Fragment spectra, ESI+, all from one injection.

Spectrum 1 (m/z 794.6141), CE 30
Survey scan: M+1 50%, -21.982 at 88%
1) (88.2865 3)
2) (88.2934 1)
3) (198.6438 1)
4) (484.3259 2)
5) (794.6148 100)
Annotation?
The ion is C44H85NNaO9+. This ion alone may not settle the call. Retention time: 367 s.

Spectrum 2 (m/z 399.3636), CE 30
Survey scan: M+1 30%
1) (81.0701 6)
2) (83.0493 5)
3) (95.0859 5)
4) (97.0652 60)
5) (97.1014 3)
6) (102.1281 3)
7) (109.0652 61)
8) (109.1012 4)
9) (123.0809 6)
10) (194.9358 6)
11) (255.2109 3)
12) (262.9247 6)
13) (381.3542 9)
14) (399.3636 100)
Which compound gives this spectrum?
Tentatively campest-4-en-3-one, CC(C)C(C)CCC(C)C1CCC2C3CCC4=CC(=O)CCC4(C)C3CCC12C (C28H46O, [M+H]+). Likely class: Steroids and steroid derivatives. Confidence 0.69. Retention time: 297 s.
Peaks: 399.3636 precursor; 255.2109 C19H27+; 123.0809 C8H11O+; 109.1012 C8H13+; 109.0652 C7H9O+; 97.1014 C7H13+; 97.0652 C6H9O+; 95.0859 C7H11+; 83.0493 C5H7O+; 81.0701 C6H9+
Possible structures for C28H46O [M+H]+ (probability): campest-4-en-3-one, CC(C)C(C)CCC(C)C1CCC2C3CCC4=CC(=O)CCC4(C)C3CCC12C: 0.69; CCC(C)CCCC(C)C1CCC2C3CCC4=CC(=O)CCC4(C)C3CCC12C: 0.03; not listed: 0.28

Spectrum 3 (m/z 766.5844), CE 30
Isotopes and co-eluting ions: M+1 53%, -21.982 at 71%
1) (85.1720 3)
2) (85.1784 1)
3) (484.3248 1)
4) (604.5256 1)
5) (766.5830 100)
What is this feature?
The ion is C42H81NNaO9+. This ion alone may not settle the call. Retention time: 322 s.

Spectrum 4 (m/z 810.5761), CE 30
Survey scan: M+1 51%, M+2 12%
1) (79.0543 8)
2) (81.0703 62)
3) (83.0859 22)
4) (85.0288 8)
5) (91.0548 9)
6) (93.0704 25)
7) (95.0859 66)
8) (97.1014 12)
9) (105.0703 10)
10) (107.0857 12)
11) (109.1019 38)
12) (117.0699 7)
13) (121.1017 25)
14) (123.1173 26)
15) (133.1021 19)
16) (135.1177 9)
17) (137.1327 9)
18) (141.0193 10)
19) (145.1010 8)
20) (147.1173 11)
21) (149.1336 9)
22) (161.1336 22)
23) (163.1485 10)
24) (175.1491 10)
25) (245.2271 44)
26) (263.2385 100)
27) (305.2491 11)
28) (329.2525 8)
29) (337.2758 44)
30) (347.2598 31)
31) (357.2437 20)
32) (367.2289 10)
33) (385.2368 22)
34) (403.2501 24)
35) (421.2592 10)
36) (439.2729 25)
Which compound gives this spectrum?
Small ions: 163.1485 C12H19+, 147.1173 C11H15+, 137.1327 C10H17+, 135.1177 C10H15+, 133.1021 C10H13+, 123.1173 C9H15+, 121.1017 C9H13+, 117.0699 C9H9+, 109.1019 C8H13+, 107.0857 C8H11+, 105.0703 C8H9+, 97.1014 C7H13+, 95.0859 C7H11+, 93.0704 C7H9+, 91.0548 C7H7+, 85.0288 C4H5O2+, 83.0859 C6H11+, 81.0703 C6H9+, 79.0543 C6H7+. Retention time: 261 s.

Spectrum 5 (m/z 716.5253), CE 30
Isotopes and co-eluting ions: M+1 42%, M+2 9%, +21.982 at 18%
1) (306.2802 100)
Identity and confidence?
Likely formula C39H74NO8P ([M+H]+, ion C39H75NO8P+). Likely class: Glycerophospholipids. Confidence 0.99. Retention time: 249 s.
Peaks: 306.2802 C20H36NO+
Possible structures for C39H74NO8P [M+H]+ (probability): LNAPE 16:0/N-18:2, CCCCCC=CCC=CCCCCCCCC(=O)NCCOP(=O)(O)OCC(O)COC(=O)CCCCCCCCCCCCCCC: 0.30; CCCCCC=CCC=CCCCCCCCC(=O)NCCOP(=O)(O)OCC(COCCCCCCCCCCCCCC)OC(C)=O: 0.11; CCCCCC=CCC=CCCCCCCCC(=O)NCCOP(=O)(O)OCC(COCCCCCCCCCCC(C)C)OC(=O)CC: 0.06; CCCCCC=CCC=CCCCCCCCC(=O)NCCOP(=O)(O)OCC(CO)OC(=O)CCCCCCCCCCCCCCC (in silico): 0.03; not listed: 0.50

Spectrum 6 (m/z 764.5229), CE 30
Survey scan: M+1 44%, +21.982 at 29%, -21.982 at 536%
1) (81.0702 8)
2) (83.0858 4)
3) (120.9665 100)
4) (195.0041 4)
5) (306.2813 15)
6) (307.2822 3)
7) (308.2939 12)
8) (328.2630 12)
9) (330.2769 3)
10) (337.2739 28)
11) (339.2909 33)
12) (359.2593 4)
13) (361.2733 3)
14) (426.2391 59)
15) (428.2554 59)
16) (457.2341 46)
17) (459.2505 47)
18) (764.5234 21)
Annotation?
The ion is C41H76NNaO8P+. Likely class: Glycerophospholipids. This ion alone may not settle the call. Confidence 0.95. Retention time: 250 s.
Peaks: 764.5234 precursor; 459.2505 C21H41NaO7P+; 457.2341 C21H39NaO7P+; 428.2554 C20H40NNaO5P+; 426.2391 C20H38NNaO5P+; 359.2593 C23H35O3+; 339.2909 C21H39O3+; 328.2630 C20H35NNaO+; 308.2939 C18H39NNaO+; 195.0041 C3H9NaO6P+; 81.0702 C6H9+

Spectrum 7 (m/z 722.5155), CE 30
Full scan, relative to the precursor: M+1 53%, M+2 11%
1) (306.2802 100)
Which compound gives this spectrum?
[M+H-H2O]+ of C41H74NO8P; a weak lead is LNAPE 18:2/N-18:2, CCCCCC=CCC=CCCCCCCCC(=O)NCCOP(=O)(O)OCC(O)COC(=O)CCCCCCCC=CCC=CCCCCC or something close to it. Likely class: Glycerophospholipids. This ion alone may not settle the call. Confidence 0.60. Retention time: 230 s.
Peaks: 306.2802 C20H36NO+

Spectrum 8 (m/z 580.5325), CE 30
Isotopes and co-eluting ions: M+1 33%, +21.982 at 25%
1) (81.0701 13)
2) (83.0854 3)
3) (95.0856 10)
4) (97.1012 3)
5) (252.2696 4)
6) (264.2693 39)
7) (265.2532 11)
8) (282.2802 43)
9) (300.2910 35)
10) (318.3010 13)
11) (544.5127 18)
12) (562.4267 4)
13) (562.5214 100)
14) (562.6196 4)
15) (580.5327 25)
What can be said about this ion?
Tentatively the lipid Cer 36:2;O3 (C36H69NO4, [M+H]+). Confidence 0.65. Retention time: 297 s.
Peaks: 580.5327 precursor; 562.5214 C36H68NO3+; 318.3010 C18H40NO3+; 300.2910 C18H38NO2+; 282.2802 C18H36NO+; 265.2532 C18H33O+; 264.2693 C18H34N+; 95.0856 C7H11+; 81.0701 C6H9+

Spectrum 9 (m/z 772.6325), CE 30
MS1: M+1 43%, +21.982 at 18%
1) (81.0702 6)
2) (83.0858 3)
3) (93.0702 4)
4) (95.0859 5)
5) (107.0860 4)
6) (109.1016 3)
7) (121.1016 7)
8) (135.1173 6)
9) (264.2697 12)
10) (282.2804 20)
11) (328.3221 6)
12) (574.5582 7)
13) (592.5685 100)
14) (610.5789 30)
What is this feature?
Tentatively the lipid HexCer 38:1;O3 (C44H85NO9, [M+H]+). Confidence 0.59. Retention time: 364 s.
Peaks: 610.5789 C38H76NO4+; 592.5685 C38H74NO3+; 574.5582 C38H72NO2+; 328.3221 C20H42NO2+; 282.2804 C18H36NO+; 264.2697 C18H34N+; 135.1173 C10H15+; 121.1016 C9H13+; 95.0859 C7H11+; 93.0702 C7H9+; 81.0702 C6H9+

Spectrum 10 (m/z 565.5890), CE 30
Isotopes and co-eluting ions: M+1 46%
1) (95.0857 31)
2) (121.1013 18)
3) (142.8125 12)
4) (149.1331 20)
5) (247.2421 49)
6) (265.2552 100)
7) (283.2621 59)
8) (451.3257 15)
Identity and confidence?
Small ions: 149.1331 C11H17+, 121.1013 C9H13+, 95.0857 C7H11+. Retention time: 427 s.

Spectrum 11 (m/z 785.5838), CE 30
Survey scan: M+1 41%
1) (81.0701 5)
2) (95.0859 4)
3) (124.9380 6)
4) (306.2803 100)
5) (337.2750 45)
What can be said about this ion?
Ion formula probably C43H82N2O8P+. Confidence 0.67. Retention time: 229 s.
Peaks: 337.2750 C21H37O3+; 306.2803 C20H36NO+; 81.0701 C6H9+
Possible structures for C43H78NO8P [M+NH4]+ (probability): CCCCCC=CCC=CCCCCCCCCCC(=O)NCCOP(=O)(O)OCC(O)COC(=O)CCCCCCCC=CCC=CCCCCC: 0.07; CCCCCC=CCC=CCCCCCCCCCC(=O)OCC(O)COP(=O)(O)OCCNC(=O)CCCCCCCC=CCC=CCCCCC: 0.06; CCCCCC=CCC=CCCCCCCCC(=O)NCCOP(=O)(O)OCC(COC=CCCCCCCC=CCCCCCCCC)OC(C)=O: 0.05; not listed: 0.82

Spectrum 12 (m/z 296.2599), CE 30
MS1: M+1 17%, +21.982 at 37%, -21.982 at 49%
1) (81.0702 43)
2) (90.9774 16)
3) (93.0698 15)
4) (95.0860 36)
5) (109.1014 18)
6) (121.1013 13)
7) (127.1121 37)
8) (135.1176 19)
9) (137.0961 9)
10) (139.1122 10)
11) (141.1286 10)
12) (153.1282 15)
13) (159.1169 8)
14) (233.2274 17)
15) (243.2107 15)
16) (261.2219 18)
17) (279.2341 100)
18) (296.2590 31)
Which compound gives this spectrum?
The ion is C18H34NO2+. Confidence 0.98. Retention time: 347 s.
Peaks: 296.2590 precursor; 261.2219 C18H29O+; 243.2107 C18H27+; 233.2274 C17H29+; 159.1169 C12H15+; 153.1282 C10H17O+; 141.1286 C9H17O+; 139.1122 C9H15O+; 137.0961 C9H13O+; 135.1176 C10H15+; 127.1121 C8H15O+; 121.1013 C9H13+; 109.1014 C8H13+; 95.0860 C7H11+; 93.0698 C7H9+; 81.0702 C6H9+

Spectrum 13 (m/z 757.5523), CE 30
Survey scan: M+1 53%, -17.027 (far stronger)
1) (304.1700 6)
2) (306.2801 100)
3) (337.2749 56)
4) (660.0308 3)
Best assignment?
Likely formula C41H74NO8P ([M+NH4]+, ion C41H78N2O8P+). Likely class: Glycerophospholipids. Confidence 0.82. Retention time: 230 s.
Peaks: 337.2749 C21H37O3+; 306.2801 C20H36NO+; 304.1700 C21H22NO+
Possible structures for C41H74NO8P [M+NH4]+ (probability): LNAPE 18:2/N-18:2, CCCCCC=CCC=CCCCCCCCC(=O)NCCOP(=O)(O)OCC(O)COC(=O)CCCCCCCC=CCC=CCCCCC: 0.23; CCCCCC=CCC=CCCCCCCCC(=O)NCCOP(=O)(O)OCC(O)COC(=O)CCCCCCCC=CC=CCCCCCC: 0.07; not listed: 0.70

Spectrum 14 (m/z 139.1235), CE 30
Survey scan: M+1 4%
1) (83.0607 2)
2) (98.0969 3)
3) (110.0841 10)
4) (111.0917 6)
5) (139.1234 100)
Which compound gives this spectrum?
Likely formula C8H14N2 ([M+H]+, ion C8H15N2+). Confidence 0.71. Retention time: 242 s.
Peaks: 139.1234 precursor; 111.0917 C6H11N2+; 98.0969 C6H12N+; 83.0607 C4H7N2+

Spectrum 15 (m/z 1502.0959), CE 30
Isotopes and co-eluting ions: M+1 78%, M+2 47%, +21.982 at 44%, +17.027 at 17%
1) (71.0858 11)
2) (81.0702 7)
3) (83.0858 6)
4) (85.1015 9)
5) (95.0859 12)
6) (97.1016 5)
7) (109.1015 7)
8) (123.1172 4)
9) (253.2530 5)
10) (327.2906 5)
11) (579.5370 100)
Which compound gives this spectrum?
The ion is C80H159O20P2+. This ion alone may not settle the call. Much of the strong signal is not assigned to this ion. Retention time: 332 s.

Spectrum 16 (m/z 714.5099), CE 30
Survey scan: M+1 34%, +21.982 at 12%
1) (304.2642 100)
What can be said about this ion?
[M+H]+ of C39H72NO8P; a weak lead is CCCCCC=CCC=CCC=CCCCCC(=O)NCCOP(=O)(O)OCC(COCCCCCCCCCCCCCC)OC(C)=O or something close to it. Likely class: Glycerophospholipids. Confidence 0.51. Retention time: 232 s.
Peaks: 304.2642 C20H34NO+
Possible structures for C39H72NO8P [M+H]+ (probability): CCC=CCC=CCC=CCCCCCCCC(=O)NCCOP(=O)(O)OCC(COCCCCCCCCCCC(C)C)OC(=O)CC: 0.22; CCC=CCC=CCC=CCCCCCCCC(=O)NCCOP(=O)(O)OCC(COCCCCCCCCCCCCCC)OC(C)=O: 0.12; CCCCCC=CCC=CCC=CCCCCC(=O)NCCOP(=O)(O)OCC(COCCCCCCCCCCC(C)C)OC(=O)CC: 0.11; CCC=CCC=CCC=CCCCCCCCC(=O)NCCOP(=O)(O)OCC(O)COC(=O)CCCCCCCCCCCCCCC: 0.10; CCCCCC=CCC=CCC=CCCCCC(=O)NCCOP(=O)(O)OCC(COCCCCCCCCCCCCCC)OC(C)=O: 0.09; not listed: 0.36

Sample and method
Organism: Homo sapiens
Mass spectrometer: Thermo Q Exactive Plus Orbitrap
Method: CSH, positive mode
Material: jejunum lumen supernatant
Time: time point 11
This injection: factor: Time point 11
Study: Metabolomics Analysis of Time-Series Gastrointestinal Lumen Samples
